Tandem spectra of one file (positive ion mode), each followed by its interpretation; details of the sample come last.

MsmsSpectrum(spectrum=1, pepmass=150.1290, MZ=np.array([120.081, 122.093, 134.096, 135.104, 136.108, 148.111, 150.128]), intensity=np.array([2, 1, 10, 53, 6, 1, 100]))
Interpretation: Tentative composition C10H16N+. (p = 0.90). It comes off at 499 s.
Peak assignments: 134.096 = C9H12N+ (loss of CH4); 150.128 = C10H16N+ precursor

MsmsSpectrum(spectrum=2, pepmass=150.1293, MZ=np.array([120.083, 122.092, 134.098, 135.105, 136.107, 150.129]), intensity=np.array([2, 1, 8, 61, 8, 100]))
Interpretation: Tentative composition C10H16N+. This scan alone may not settle the call. (p = 0.73). It comes off at 444 s.
Peak assignments: 134.098 = C9H12N+ (loss of CH4); 150.129 = C10H16N+ precursor

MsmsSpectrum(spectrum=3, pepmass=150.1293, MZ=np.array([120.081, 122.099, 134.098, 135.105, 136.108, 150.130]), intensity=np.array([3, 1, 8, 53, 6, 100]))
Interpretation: Tentative composition C10H16N+. This scan alone may not settle the call. (p = 0.72). It comes off at 460 s.
Peak assignments: 120.081 = C8H10N+ (loss of C2H6); 134.098 = C9H12N+ (loss of CH4); 150.130 = C10H16N+ precursor

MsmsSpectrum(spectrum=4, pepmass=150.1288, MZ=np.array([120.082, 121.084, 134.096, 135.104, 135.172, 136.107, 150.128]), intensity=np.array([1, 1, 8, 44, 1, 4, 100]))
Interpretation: Tentative composition C10H16N+. (p = 0.90). It comes off at 521 s.
Peak assignments: 134.096 = C9H12N+ (loss of CH4); 150.128 = C10H16N+ precursor

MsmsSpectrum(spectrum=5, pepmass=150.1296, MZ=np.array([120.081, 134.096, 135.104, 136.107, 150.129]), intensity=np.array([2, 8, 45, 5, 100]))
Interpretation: Tentative composition C10H16N+. (p = 0.90). It comes off at 504 s.
Peak assignments: 134.096 = C9H12N+ (loss of CH4); 150.129 = C10H16N+ precursor

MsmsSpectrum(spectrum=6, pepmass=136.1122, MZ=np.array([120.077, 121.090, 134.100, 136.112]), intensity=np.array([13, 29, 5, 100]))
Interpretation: The ion is C9H14N+. This scan alone may not settle the call. (p = 0.92). It comes off at 430 s.

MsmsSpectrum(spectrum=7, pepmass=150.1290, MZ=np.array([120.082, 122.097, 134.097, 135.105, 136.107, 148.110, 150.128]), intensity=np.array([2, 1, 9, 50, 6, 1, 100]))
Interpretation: Tentative composition C10H16N+. (p = 0.90). It comes off at 465 s.
Peak assignments: 120.082 = C8H10N+ (loss of C2H6); 134.097 = C9H12N+ (loss of CH4); 150.128 = C10H16N+ precursor

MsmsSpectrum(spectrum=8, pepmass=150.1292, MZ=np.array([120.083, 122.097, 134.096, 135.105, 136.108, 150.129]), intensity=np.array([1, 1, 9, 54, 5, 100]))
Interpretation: Tentative composition C10H16N+. (p = 0.90). It comes off at 510 s.
Peak assignments: 134.096 = C9H12N+ (loss of CH4); 150.129 = C10H16N+ precursor

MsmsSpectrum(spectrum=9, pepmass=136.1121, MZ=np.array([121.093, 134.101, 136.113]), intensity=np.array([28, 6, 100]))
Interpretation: Tentative composition C9H14N+. This scan alone may not settle the call. It comes off at 478 s.

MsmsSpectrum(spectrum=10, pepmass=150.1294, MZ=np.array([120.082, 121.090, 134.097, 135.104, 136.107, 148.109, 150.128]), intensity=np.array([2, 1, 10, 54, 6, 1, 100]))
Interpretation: Tentative composition C10H16N+. (p = 0.90). It comes off at 450 s.
Peak assignments: 134.097 = C9H12N+ (loss of CH4); 150.128 = C10H16N+ precursor

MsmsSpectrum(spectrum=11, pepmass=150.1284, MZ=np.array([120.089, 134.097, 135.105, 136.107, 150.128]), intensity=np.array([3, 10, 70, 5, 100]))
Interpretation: Tentative composition C10H16N+. (p = 0.90). It comes off at 554 s.
Peak assignments: 134.097 = C9H12N+ (loss of CH4); 150.128 = C10H16N+ precursor

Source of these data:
Instrument: micrOTOF-Q II
Sample: run type: blank
Title: Tomato Plant 3D Swabs with controls
